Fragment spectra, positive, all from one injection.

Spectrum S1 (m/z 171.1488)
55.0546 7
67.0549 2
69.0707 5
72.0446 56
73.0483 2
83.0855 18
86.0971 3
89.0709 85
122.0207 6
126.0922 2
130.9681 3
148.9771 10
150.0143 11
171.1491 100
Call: Tentatively 3-Cyclohexyl-1,1-dimethylurea, CN(C)C(=O)NC1CCCCC1 (C9H18N2O, [M+H]+). Estimated probability 0.62. Retention 4.4 min.
Fragment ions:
  55.0546: C4H7+
  69.0707: C5H9+
  72.0446: C3H6NO+ (loss of C6H13N)
  83.0855: C6H11+ (loss of C3H8N2O)
  86.0971: C5H12N+ (loss of C4H7NO)
  89.0709: C3H9N2O+ (loss of C6H10)
  171.1491: C9H19N2O+ precursor
Structure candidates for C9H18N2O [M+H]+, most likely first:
  3-Cyclohexyl-1,1-dimethylurea, CN(C)C(=O)NC1CCCCC1: 0.62
  not listed: 0.38

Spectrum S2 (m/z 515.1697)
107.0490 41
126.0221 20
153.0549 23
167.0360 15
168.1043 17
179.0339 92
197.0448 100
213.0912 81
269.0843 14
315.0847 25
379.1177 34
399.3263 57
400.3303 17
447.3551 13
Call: Likely formula C30H26O8 ([M+H]+, ion C30H27O8+). This scan alone may not settle the call. Estimated probability 0.84. Retention 4.5 min.
Fragment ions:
  107.0490: C7H7O+
  153.0549: C8H9O3+
  179.0339: C9H7O4+
  197.0448: C9H9O5+
  213.0912: C14H13O2+
  315.0847: C17H15O6+
  379.1177: C22H19O6+

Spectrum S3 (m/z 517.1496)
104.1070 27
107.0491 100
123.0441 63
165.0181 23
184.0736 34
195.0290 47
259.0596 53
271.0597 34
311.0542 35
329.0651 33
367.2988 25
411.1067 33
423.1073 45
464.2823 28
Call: Fragments with one fitting formula: 104.1070 C5H14NO+. Commonly read as 104.1070 (choline), though other structures fit. No confident formula. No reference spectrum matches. Retention 4.4 min.

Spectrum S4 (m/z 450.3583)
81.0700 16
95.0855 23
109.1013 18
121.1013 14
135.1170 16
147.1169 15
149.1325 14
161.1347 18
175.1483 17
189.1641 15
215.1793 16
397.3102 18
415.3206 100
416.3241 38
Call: Likely formula C27H44O4 ([M+NH4]+, ion C27H48NO4+). Class: Steroids and steroid derivatives. Estimated probability 0.81. Retention 4.5 min.
Fragment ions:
  81.0700: C6H9+
  95.0855: C7H11+
  109.1013: C8H13+
  121.1013: C9H13+
  135.1170: C10H15+
  147.1169: C11H15+
  149.1325: C11H17+
  175.1483: C13H19+
  189.1641: C14H21+
  215.1793: C16H23+
  397.3102: C27H41O2+ (loss of 2 H2O + NH3)
  415.3206: C27H43O3+ (loss of H2O + NH3)

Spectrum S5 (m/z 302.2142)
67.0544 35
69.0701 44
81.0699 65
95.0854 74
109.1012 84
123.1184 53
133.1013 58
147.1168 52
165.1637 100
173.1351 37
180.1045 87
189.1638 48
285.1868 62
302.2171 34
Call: Neutral losses: NH3 to 285.1868. Candidate ion formulas, none certain: C16H32NO2S+ 0.53. Top candidate: [M+H]+ of C16H31NO2S. Under C16H32NO2S+: peaks explained: 285.1868 C16H29O2S+, 189.1638 C14H21+, 180.1045 C7H18NO2S+, 173.1351 C10H21S+, 165.1637 C12H21+, 147.1168 C11H15+, 133.1013 C10H13+, 109.1012 C8H13+, 95.0854 C7H11+, 81.0699 C6H9+, 69.0701 C5H9+, 67.0544 C5H7+. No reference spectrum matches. Retention 4.5 min.

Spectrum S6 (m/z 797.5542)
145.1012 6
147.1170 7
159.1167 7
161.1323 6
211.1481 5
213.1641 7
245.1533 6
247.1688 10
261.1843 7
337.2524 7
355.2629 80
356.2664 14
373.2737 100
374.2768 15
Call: Fragments with one fitting formula: 161.1323 C12H17+, 159.1167 C12H15+, 147.1170 C11H15+, 145.1012 C11H13+. No confident formula. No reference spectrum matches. Retention 4.4 min.

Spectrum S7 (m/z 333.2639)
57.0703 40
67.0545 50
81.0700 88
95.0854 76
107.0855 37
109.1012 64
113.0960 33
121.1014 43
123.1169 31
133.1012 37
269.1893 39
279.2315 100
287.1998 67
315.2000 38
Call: Likely formula C18H36O5 ([M+H]+, ion C18H37O5+). This scan alone may not settle the call. Estimated probability 0.72. Retention 4.5 min.
Fragment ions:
  57.0703: C4H9+
  67.0545: C5H7+
  81.0700: C6H9+
  95.0854: C7H11+
  107.0855: C8H11+
  109.1012: C8H13+
  113.0960: C7H13O+
  121.1014: C9H13+
  123.1169: C9H15+
  133.1012: C10H13+
  279.2315: C18H31O2+ (loss of 3 H2O)

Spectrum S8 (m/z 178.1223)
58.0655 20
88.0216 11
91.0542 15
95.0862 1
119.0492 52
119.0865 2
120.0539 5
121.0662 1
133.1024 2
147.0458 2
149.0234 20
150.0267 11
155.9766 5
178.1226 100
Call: Likely formula C11H16NO ([M]+, ion C11H16NO+). Estimated probability 0.88. Retention 4.5 min.
Fragment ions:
  58.0655: C3H8N+
  91.0542: C7H7+ (loss of C4H9NO)
  119.0492: C8H7O+ (loss of C3H9N)
  119.0865: C9H11+ (loss of C2H5NO)
  133.1024: C10H13+ (loss of CH3NO)
  178.1226: C11H16NO+ precursor
Structure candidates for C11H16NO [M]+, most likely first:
  (2-formylphenyl)methyl-trimethylazanium, C[N+](C)(C)Cc1ccccc1C=O: 0.30
  (3-formylphenyl)methyl-trimethylazanium, C[N+](C)(C)Cc1cccc(C=O)c1: 0.25
  trimethyl(phenacyl)azanium, C[N+](C)(C)CC(=O)c1ccccc1: 0.09
  not listed: 0.36

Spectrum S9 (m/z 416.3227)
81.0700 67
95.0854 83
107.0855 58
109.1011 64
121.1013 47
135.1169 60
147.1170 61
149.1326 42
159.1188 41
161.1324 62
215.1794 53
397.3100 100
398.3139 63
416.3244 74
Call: Likely formula C27H46O5 ([M+H-2H2O]+, ion C27H43O3+). Class: Steroids and steroid derivatives. The selected precursor is its M+1 isotope peak. Estimated probability 0.81. Retention 4.5 min.

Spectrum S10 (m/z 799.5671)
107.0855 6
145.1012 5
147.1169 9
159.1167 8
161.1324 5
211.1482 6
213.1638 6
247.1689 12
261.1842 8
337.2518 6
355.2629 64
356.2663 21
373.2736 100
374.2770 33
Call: Tentative composition C48H79O9+. Another ion of the same compound would help confirm this. Estimated probability 0.70. Retention 4.4 min.
Fragment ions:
  107.0855: C8H11+
  145.1012: C11H13+
  147.1169: C11H15+
  159.1167: C12H15+
  161.1324: C12H17+
  211.1482: C16H19+
  213.1638: C16H21+
  247.1689: C16H23O2+
  261.1842: C17H25O2+
  337.2518: C24H33O+
  355.2629: C24H35O2+
  373.2736: C24H37O3+

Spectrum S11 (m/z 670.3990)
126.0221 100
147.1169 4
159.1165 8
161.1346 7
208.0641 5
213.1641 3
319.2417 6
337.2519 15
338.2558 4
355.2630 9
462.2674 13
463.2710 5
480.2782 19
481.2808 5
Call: Tentative composition C35H60NO9S+. Estimated probability 0.72. Retention 4.6 min.
Fragment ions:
  126.0221: C2H8NO3S+
  147.1169: C11H15+
  159.1165: C12H15+
  161.1346: C9H21S+
  208.0641: C7H14NO4S+
  319.2417: C24H31+
  337.2519: C24H33O+
  355.2630: C24H35O2+
  480.2782: C26H42NO5S+

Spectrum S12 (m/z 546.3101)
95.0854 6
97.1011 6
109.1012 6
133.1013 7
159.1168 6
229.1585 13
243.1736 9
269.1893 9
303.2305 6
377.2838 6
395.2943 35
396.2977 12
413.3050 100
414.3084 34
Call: Tentative composition C27H48NO8S+. Retention 4.4 min.

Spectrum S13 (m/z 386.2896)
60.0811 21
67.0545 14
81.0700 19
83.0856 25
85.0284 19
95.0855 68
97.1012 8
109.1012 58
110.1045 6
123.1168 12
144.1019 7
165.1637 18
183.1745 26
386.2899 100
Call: Likely formula C21H39NO5 ([M+H]+, ion C21H40NO5+). Estimated probability 0.84. Retention 4.5 min.
Fragment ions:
  60.0811: C3H10N+
  67.0545: C5H7+
  81.0700: C6H9+
  83.0856: C6H11+
  85.0284: C4H5O2+
  95.0855: C7H11+
  97.1012: C7H13+
  109.1012: C8H13+
  123.1168: C9H15+
  144.1019: C7H14NO2+
  165.1637: C12H21+
  183.1745: C12H23O+
  386.2899: C21H40NO5+ precursor

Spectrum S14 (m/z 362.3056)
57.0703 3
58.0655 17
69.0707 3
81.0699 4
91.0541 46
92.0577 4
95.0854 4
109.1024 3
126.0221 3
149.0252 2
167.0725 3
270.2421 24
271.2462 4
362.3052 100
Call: Likely C[N+](C)(CCCCCCCCCCCCCC(=O)O)Cc1ccccc1 or a close isomer (C23H40NO2, [M]+). Class: Benzene and substituted derivatives. Estimated probability 0.74. Retention 4.4 min.
Fragment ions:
  57.0703: C4H9+
  58.0655: C3H8N+
  69.0707: C5H9+
  81.0699: C6H9+
  91.0541: C7H7+
  95.0854: C7H11+
  109.1024: C8H13+
  270.2421: C16H32NO2+ (loss of C7H8)
  362.3052: C23H40NO2+ precursor
Structure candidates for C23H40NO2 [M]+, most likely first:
  C[N+](C)(CCCCCCCCCCCCCC(=O)O)Cc1ccccc1: 0.74
  not listed: 0.26

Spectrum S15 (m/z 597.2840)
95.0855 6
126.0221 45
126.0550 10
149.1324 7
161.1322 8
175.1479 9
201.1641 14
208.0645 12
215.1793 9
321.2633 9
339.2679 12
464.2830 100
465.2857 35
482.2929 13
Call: Likely Taurochenodeoxycholic acid 3-sulfate, CC(CCC(=O)NCCS(=O)(=O)O)C1CCC2C3C(O)CC4CC(OS(=O)(=O)O)CCC4(C)C3CCC12C or a close isomer (C26H45NO9S2, [M+NH4]+). Class: Steroids and steroid derivatives. Estimated probability 0.90. Retention 4.4 min.
Fragment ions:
  95.0855: C7H11+
  126.0221: C2H8NO3S+
  126.0550: C6H8NO2+
  149.1324: C11H17+
  161.1322: C12H17+
  175.1479: C13H19+
  201.1641: C15H21+
  208.0645: C7H14NO4S+
  215.1793: C16H23+
  339.2679: C24H35O+
Structure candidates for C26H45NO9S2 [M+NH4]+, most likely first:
  Taurochenodeoxycholic acid 3-sulfate, CC(CCC(=O)NCCS(=O)(=O)O)C1CCC2C3C(O)CC4CC(OS(=O)(=O)O)CCC4(C)C3CCC12C: 0.38
  Taurochenodeoxycholic acid 7-sulfate, CC(CCC(=O)NCCS(=O)(=O)O)C1CCC2C3C(OS(=O)(=O)O)CC4CC(O)CCC4(C)C3CCC12C: 0.12
  taurodeoxycholic acid 3-sulfate, CC(CCC(=O)NCCS(=O)(=O)O)C1CCC2C3CCC4CC(OS(=O)(=O)O)CCC4(C)C3CC(O)C12C: 0.09
  not listed: 0.41

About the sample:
Organism: Mus musculus
Mass spectrometer: Q-Exactive
Preparation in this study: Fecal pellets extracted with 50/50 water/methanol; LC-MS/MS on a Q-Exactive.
Cage: 2
Setting: In chamber
Dose: 8 weeks
Extract: 50/50 water/methanol
Genotype: LDLR knockout
Time: collection 13
Treatment: intermittent hypoxia (IHH)
Medium: high-fat diet
Material: feces
Latitude and longitude as deposited: 32.84 N, 117.26 W
Study: Mouse Fecal Metabolites
